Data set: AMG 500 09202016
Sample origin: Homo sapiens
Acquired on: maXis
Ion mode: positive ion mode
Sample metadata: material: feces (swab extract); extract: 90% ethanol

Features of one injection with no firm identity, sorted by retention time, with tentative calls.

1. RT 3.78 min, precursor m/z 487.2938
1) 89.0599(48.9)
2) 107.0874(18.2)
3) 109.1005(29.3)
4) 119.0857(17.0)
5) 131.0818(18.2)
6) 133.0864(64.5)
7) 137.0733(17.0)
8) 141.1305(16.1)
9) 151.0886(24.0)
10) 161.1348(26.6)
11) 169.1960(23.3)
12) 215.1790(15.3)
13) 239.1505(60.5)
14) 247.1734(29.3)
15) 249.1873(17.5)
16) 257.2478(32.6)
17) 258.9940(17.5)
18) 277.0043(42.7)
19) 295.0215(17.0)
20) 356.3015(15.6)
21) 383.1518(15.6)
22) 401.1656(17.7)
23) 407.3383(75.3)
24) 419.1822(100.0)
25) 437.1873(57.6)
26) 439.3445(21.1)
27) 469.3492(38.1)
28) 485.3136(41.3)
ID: Tentative composition C22H47O9S+. A better scan would help confirm this.

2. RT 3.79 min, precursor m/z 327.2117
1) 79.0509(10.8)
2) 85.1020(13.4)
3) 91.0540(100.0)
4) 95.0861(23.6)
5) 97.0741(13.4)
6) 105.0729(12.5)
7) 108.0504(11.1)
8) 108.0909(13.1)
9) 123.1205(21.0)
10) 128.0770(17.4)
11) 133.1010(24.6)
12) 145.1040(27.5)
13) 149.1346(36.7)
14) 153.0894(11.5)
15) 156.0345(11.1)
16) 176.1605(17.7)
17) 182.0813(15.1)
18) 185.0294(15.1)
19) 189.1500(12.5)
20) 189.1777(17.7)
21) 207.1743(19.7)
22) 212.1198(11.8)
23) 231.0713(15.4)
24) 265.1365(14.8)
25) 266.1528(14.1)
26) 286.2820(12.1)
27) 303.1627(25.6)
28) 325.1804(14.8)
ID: Low-mass fragments fit 133.1010 C10H13+, 95.0861 C7H11+, 91.0540 C7H7+, 85.1020 C6H13+. Often a marker: 91.0540 (benzyl or tropylium); isomers are possible.

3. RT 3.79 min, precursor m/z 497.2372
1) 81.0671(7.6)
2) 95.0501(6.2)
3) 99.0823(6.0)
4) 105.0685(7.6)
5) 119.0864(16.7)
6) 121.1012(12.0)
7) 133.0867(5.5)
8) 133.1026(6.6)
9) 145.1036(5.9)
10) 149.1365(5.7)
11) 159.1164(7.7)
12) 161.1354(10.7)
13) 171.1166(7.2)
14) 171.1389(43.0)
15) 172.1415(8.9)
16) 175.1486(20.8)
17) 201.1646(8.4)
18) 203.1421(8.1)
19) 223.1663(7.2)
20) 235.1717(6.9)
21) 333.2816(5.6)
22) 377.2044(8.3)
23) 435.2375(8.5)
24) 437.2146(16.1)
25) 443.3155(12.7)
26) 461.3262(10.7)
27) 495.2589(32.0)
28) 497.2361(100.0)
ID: Low-mass fragments fit 171.1389 C10H19O2+, 133.0867 C6H13O3+, 121.1012 C9H13+, 119.0864 C9H11+, 95.0501 C6H7O+.

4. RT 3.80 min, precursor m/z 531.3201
1) 81.0721(10.6)
2) 85.1003(11.2)
3) 89.0607(100.0) C4H9O2+
4) 91.0589(7.6) C4H11S+
5) 97.1017(16.8) C7H13+
6) 99.1172(21.9) C7H15+
7) 107.0881(10.6)
8) 126.1041(8.2)
9) 127.1509(12.3)
10) 133.0867(89.7) C6H13O3+
11) 155.0936(7.7)
12) 163.1475(7.9)
13) 164.1197(8.8)
14) 175.0955(7.6)
15) 175.1440(10.1)
16) 177.1115(37.4)
17) 213.2184(11.3)
18) 221.1394(8.3) C10H21O5+
19) 257.2474(12.9) C16H33O2+
20) 283.1798(50.2)
21) 293.2066(9.1)
22) 301.2731(7.7)
23) 323.2594(10.3)
24) 411.2279(17.2)
25) 451.3666(58.8) C24H51O7+ loss of SO3
26) 452.3655(24.4)
27) 512.3701(8.3)
28) 529.3388(34.4)
ID: Ion C24H51O10S+, likely [M+H]+ of C24H50O10S; structure open.
Structure candidates for C24H50O10S [M+H]+, most likely first: CCCCCCCCCCCCOCCOCCOCCOCCOCCOCCOS(=O)(=O)O (39%) | not listed (61%)

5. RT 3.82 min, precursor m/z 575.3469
1) 79.0552(12.4) C6H7+
2) 81.0701(10.3) C6H9+
3) 89.0597(100.0) C4H9O2+
4) 97.1030(10.1)
5) 119.0873(10.8)
6) 133.0871(91.1) C6H13O3+
7) 147.1179(9.1) C11H15+
8) 159.1186(21.8)
9) 169.1949(18.5) C12H25+
10) 175.1488(17.2) C13H19+
11) 177.1124(32.9) C8H17O4+
12) 185.1234(11.5)
13) 213.2281(16.3)
14) 221.1374(14.2) C14H21S+
15) 257.2535(30.9)
16) 258.2517(16.2)
17) 261.1865(9.0) C17H25O2+
18) 273.1859(19.4) C18H25O2+
19) 274.1864(13.2)
20) 275.1953(10.8)
21) 301.2718(9.3)
22) 327.2044(46.6)
23) 328.2072(9.4)
24) 333.2108(25.3)
25) 407.3297(10.1)
26) 495.3920(75.9) C26H55O8+ loss of SO3
27) 496.3858(22.3)
28) 573.3663(29.2)
ID: [M+H]+ of C26H54O11S; a weak lead is CCCCCCCCCCCCOCCOCCOCCOCCOCCOCCOCCOS(=O)(=O)O or something close to it.
Structure candidates for C26H54O11S [M+H]+, most likely first: CCCCCCCCCCCCOCCOCCOCCOCCOCCOCCOCCOS(=O)(=O)O (64%) | not listed (36%)

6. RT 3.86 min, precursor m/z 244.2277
1) 86.0656(4.2)
2) 87.0452(6.7) C4H7O2+ loss of C10H23N
3) 107.0843(3.4)
4) 123.1188(11.1)
5) 142.9141(4.3)
6) 160.0914(2.6)
7) 184.2087(12.9)
8) 185.2141(3.7)
9) 202.2178(100.0) C12H28NO+ loss of C2H2O
10) 203.2233(19.9)
11) 205.8284(2.1)
12) 215.0680(3.3)
13) 226.1813(2.2)
14) 226.2161(15.4)
15) 228.9725(2.3)
16) 244.2276(77.8) C14H30NO2+ (precursor)
ID: The ion is C14H30NO2+. A better scan would help confirm this.

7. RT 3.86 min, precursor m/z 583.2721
1) 79.0545(3.6) C6H7+
2) 89.0599(5.3) C4H9O2+
3) 93.0705(2.9) C7H9+
4) 95.0872(5.0)
5) 97.1035(2.0)
6) 109.1021(2.0) C8H13+
7) 115.0522(2.1)
8) 117.0681(6.0)
9) 119.0859(4.6) C9H11+
10) 129.0662(2.1)
11) 131.0856(4.0) C10H11+
12) 132.0909(2.0)
13) 133.1013(6.2) C10H13+
14) 137.0939(2.4) C7H14NaO+
15) 145.1014(13.1) C11H13+
16) 146.1070(2.0)
17) 155.0838(2.0)
18) 159.1163(9.2)
19) 201.1645(20.2) C15H21+
20) 202.1641(3.5)
21) 343.1896(5.2) C19H28NaO4+
22) 403.2100(3.3) C21H32NaO6+ loss of C6H12O6
23) 404.2119(2.3)
24) 463.2330(3.9)
25) 523.2497(15.0)
26) 524.2513(3.2)
27) 581.2935(7.4)
28) 583.2719(100.0) C27H44NaO12+ (precursor)
ID: Tentative composition C27H44NaO12+. A better scan would help confirm this.

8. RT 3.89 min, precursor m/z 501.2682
1) 79.0568(6.1)
2) 81.0703(7.1) C6H9+
3) 87.0440(4.9) C4H7O2+
4) 89.0580(9.5)
5) 91.0551(6.6) C7H7+
6) 95.0867(9.7) C7H11+
7) 107.0872(4.8)
8) 117.0704(7.7) C9H9+
9) 119.0863(21.6) C9H11+
10) 121.1001(10.5)
11) 129.0711(5.1) C10H9+
12) 131.0854(14.3) C10H11+
13) 132.0921(4.7)
14) 133.0868(15.8) C6H13O3+
15) 145.1015(21.7) C11H13+
16) 147.1203(4.7)
17) 159.1212(7.3)
18) 172.1145(4.5)
19) 173.1330(6.1) C13H17+
20) 177.1120(4.3) C8H17O4+
21) 201.1642(100.0) C15H21+
22) 202.1719(4.9)
23) 221.1360(4.4)
24) 259.2077(7.1) C18H27O+
25) 261.1934(5.4)
26) 319.2223(5.2)
27) 463.2647(4.6)
28) 481.3679(4.6)
ID: Ion C25H41O10+, likely [M+H]+ of C25H40O10; structure open.

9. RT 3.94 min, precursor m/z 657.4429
1) 87.0439(1.1)
2) 89.0601(8.2) C4H9O2+
3) 133.0863(10.8) C6H13O3+
4) 177.1124(4.1) C8H17O4+
5) 199.1701(100.0) C12H23O2+
6) 200.1731(11.5)
7) 201.1749(1.2)
8) 221.1392(1.1)
9) 243.1970(2.0)
10) 331.2487(1.7)
ID: Likely CCCCCCCCCC(=O)OCCOCCOCCOCCOCCOCCOCCOCCOCCOCCOCCO (C32H64O13, [M+H]+).
Structure candidates for C32H64O13 [M+H]+, most likely first: CCCCCCCCCC(=O)OCCOCCOCCOCCOCCOCCOCCOCCOCCOCCOCCO (73%) | not listed (27%)

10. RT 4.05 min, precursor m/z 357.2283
1) 79.0547(38.5) C6H7+
2) 81.0697(29.2) C6H9+
3) 91.0538(6.9) C7H7+
4) 93.0700(19.2) C7H9+
5) 95.0858(41.5) C7H11+
6) 97.1012(8.4) C7H13+
7) 105.0477(9.4)
8) 105.0710(10.2) C8H9+
9) 107.0862(25.3) C8H11+
10) 109.1019(20.0) C8H13+
11) 121.1010(77.3) C9H13+
12) 123.1182(5.6) C9H15+
13) 135.1178(20.6) C10H15+
14) 149.1343(14.1)
15) 175.1479(11.0) C13H19+ loss of C6H14O6
16) 177.1630(100.0)
17) 178.1683(10.5)
18) 195.1338(4.3)
19) 195.1753(13.1) C13H23O+ loss of C6H10O5
20) 230.1089(4.8)
21) 235.2122(5.5)
22) 237.1868(10.4) C15H25O2+ loss of C4H8O4
23) 238.1878(10.4)
24) 296.2130(4.3)
25) 303.2301(7.8)
26) 304.2401(6.4)
27) 355.2013(5.9)
28) 355.2484(6.5)
ID: Ion C19H33O6+, likely [M+H]+ of C19H32O6; structure open.

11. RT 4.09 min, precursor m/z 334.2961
1) 83.0878(1.3)
2) 85.1022(1.4) C6H13+
3) 86.0973(1.2) C5H12N+
4) 88.0768(5.3) C4H10NO+
5) 89.0582(1.9)
6) 89.0714(1.9)
7) 104.0711(2.2) C4H10NO2+
8) 105.0738(1.6)
9) 110.0595(1.2) C6H8NO+
10) 132.1062(3.6)
11) 146.0734(1.3)
12) 149.0556(1.3)
13) 152.1519(2.0)
14) 157.1018(1.2)
15) 159.0665(1.3)
16) 170.1609(1.3)
17) 174.1324(1.5)
18) 188.0779(1.2)
19) 239.1791(1.4)
20) 242.2489(15.6) C15H32NO+ loss of C3H8O3
21) 243.2545(4.4)
22) 247.1350(2.0)
23) 269.1920(1.4)
24) 286.2743(11.7) C17H36NO2+ loss of CH4O2
25) 287.3396(1.3)
26) 317.2827(2.0)
27) 332.2855(1.6)
28) 334.2951(100.0) C18H40NO4+ (precursor)
ID: Tentative composition C18H40NO4+. A better scan would help confirm this.

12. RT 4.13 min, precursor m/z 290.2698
1) 88.0755(8.6) C4H10NO+
2) 89.0824(0.8)
3) 103.0965(0.9)
4) 118.0681(1.0)
5) 118.0882(0.6)
6) 119.0878(0.9)
7) 145.0921(0.9)
8) 173.0759(0.9)
9) 173.1328(1.1)
10) 202.1151(1.1)
11) 217.9596(0.6)
12) 221.0610(0.6)
13) 231.1730(0.9)
14) 231.2098(0.6)
15) 241.2416(1.2)
16) 242.2479(19.4) C15H32NO+ loss of CH4O2
17) 243.2510(4.4)
18) 243.2841(1.1)
19) 272.2524(0.9)
20) 288.2520(1.0)
21) 288.2972(1.4)
22) 290.2697(100.0) C16H36NO3+ (precursor)
ID: Tentative composition C16H36NO3+.
Structure candidates for C16H36NO3 [M]+, most likely first: dodecyl-hydroxy-bis(2-hydroxyethyl)azanium, CCCCCCCCCCCC[N+](O)(CCO)CCO (43%) | not listed (57%)

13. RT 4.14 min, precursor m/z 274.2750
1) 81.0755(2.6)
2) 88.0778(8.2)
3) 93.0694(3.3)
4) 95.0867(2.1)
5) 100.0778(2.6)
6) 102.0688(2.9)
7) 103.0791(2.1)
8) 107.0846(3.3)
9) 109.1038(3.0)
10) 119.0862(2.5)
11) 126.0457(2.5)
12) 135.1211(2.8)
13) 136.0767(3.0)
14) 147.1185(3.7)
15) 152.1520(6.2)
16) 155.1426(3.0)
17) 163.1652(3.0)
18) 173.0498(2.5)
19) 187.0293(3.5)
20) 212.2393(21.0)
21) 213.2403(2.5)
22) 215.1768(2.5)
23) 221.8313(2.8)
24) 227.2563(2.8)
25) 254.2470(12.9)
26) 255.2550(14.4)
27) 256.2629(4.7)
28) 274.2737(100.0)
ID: Tentative composition C16H36NO2+.

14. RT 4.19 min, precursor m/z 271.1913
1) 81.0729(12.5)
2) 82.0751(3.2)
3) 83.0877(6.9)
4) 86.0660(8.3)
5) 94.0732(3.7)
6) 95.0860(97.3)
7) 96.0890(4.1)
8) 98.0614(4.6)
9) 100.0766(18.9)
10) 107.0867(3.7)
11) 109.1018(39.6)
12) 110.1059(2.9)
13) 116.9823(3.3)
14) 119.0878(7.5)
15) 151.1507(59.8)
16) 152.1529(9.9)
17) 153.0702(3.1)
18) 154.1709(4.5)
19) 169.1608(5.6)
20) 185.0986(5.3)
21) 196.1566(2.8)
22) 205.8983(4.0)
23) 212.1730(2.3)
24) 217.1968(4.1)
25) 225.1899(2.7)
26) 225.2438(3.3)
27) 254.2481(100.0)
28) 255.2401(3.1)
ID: The ion is C15H27O4+. A better scan would help confirm this. Some main peaks are unassigned, so the spectrum may be mixed.

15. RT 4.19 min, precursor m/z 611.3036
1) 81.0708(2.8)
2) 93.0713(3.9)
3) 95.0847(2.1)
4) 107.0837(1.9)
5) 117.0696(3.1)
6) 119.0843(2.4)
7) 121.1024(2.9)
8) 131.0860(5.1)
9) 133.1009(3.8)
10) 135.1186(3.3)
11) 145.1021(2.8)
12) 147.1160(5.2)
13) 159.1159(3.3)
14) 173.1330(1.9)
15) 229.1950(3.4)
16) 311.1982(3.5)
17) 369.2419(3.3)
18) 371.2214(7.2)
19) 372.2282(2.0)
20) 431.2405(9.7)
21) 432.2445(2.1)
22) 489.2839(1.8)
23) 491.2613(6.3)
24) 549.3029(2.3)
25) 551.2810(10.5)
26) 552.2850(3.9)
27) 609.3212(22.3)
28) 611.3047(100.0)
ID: Losses from the precursor: C6H12O6 to 431.2405. Low-mass fragments fit 173.1330 C13H17+, 145.1021 C11H13+, 133.1009 C10H13+, 131.0860 C10H11+, 121.1024 C9H13+, 117.0696 C9H9+, 81.0708 C6H9+.

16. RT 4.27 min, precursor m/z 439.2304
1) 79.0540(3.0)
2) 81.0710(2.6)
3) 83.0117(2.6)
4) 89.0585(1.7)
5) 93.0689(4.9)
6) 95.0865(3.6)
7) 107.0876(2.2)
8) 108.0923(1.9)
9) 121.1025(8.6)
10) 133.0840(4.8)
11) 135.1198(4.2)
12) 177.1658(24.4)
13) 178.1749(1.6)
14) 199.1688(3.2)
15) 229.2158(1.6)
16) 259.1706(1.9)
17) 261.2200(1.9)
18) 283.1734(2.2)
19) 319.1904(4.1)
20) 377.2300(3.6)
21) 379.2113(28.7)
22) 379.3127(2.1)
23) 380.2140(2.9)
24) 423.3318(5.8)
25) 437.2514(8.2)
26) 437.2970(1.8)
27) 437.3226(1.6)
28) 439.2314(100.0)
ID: Tentative composition C21H36NaO8+. A better scan would help confirm this.

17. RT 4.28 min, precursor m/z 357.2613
1) 79.0542(2.4) C6H7+
2) 80.0576(0.8)
3) 81.0719(1.3)
4) 83.0855(1.2) C6H11+
5) 91.0536(1.8) C7H7+
6) 93.0695(2.6) C7H9+
7) 95.0850(1.9) C7H11+
8) 97.0673(0.7)
9) 97.1045(0.7)
10) 106.0460(0.7)
11) 107.0859(5.3) C8H11+
12) 108.0845(0.9)
13) 109.1016(3.2) C8H13+
14) 121.1023(10.5) C9H13+
15) 122.1081(0.7)
16) 128.0675(0.7)
17) 128.1130(0.6)
18) 135.0968(0.6)
19) 135.1157(2.0)
20) 136.1212(0.8)
21) 149.1329(1.6) C11H17+
22) 177.1645(14.4) C13H21+ loss of C5H17NaO5
23) 178.1669(1.7)
24) 179.1733(0.7)
25) 340.0425(0.9)
26) 355.2004(0.9)
27) 355.2906(0.9)
28) 357.2617(100.0) C18H38NaO5+ (precursor)
ID: [M+Na]+ of C18H38O5; a weak lead is 2-[2-[2-(2-decoxyethoxy)ethoxy]ethoxy]ethanol, CCCCCCCCCCOCCOCCOCCOCCO or something close to it. Class: Organooxygen compounds. This ion alone may not settle the call.

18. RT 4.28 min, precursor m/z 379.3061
1) 84.0813(3.8)
2) 85.1028(18.6)
3) 89.0597(100.0) C4H9O2+
4) 99.0852(4.9)
5) 107.0693(3.9)
6) 107.0840(3.9)
7) 109.1010(3.9)
8) 117.0877(4.3)
9) 133.0858(58.0) C6H13O3+
10) 141.1662(19.6)
11) 145.0708(4.1)
12) 151.1005(7.7)
13) 154.0802(6.0)
14) 155.1181(3.9)
15) 177.1133(11.4) C8H17O4+
16) 195.1273(9.3)
17) 217.1850(4.8)
18) 226.1204(4.2)
19) 227.1974(6.8)
20) 229.2166(9.4) C14H29O2+ loss of C6H14O4
21) 239.1487(34.0) C10H23O6+ loss of C10H20
22) 251.2568(3.9)
23) 255.1768(3.9)
24) 261.1875(5.3)
25) 316.2362(4.4)
26) 343.2823(8.2)
27) 361.2849(10.3)
28) 377.3260(6.8)
ID: Ion C20H43O6+, likely [M+H]+ of C20H42O6; structure open. A better scan would help confirm this.
Structure candidates for C20H42O6 [M+H]+, most likely first: 2-[2-[2-[2-(2-decoxyethoxy)ethoxy]ethoxy]ethoxy]ethanol, CCCCCCCCCCOCCOCCOCCOCCOCCO (25%) | CC(C)CCCCCCCOCCOCCOCCOCCOCCO (7%) | CCCCCCC(C)CCOCCOCCOCCOCCOCCO (5%) | CCCCCCCCC(C)OCCOCCOCCOCCOCCO (3%) | not listed (60%)

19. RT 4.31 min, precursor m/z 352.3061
1) 85.1000(12.7)
2) 89.0602(84.9)
3) 93.0704(9.7) C7H9+
4) 95.0857(8.7) C7H11+
5) 97.0997(9.4)
6) 112.0764(10.9)
7) 118.0643(9.9)
8) 119.0864(10.4) C9H11+
9) 126.0659(9.9)
10) 133.0866(71.5)
11) 134.0935(14.6)
12) 141.1644(26.0) C10H21+
13) 151.0999(9.0)
14) 151.1217(10.9)
15) 177.1099(15.8)
16) 181.1691(13.0)
17) 183.0903(12.0)
18) 185.1911(23.8) C12H25O+ loss of C6H17NO4
19) 195.1228(62.7) C8H19O5+ loss of C10H23N
20) 203.1797(9.2)
21) 229.2115(13.9)
22) 232.1429(11.8)
23) 256.1523(10.6)
24) 273.2310(9.2)
25) 291.1950(9.9)
26) 317.2190(10.4)
27) 335.2805(100.0) C18H39O5+ loss of NH3
28) 349.2385(9.2)
ID: Ion C18H42NO5+, likely [M+NH4]+ of C18H38O5; structure open. Class: Organooxygen compounds.
Structure candidates for C18H38O5 [M+NH4]+, most likely first: 2-[2-[2-(2-decoxyethoxy)ethoxy]ethoxy]ethanol, CCCCCCCCCCOCCOCCOCCOCCO (43%) | not listed (57%)
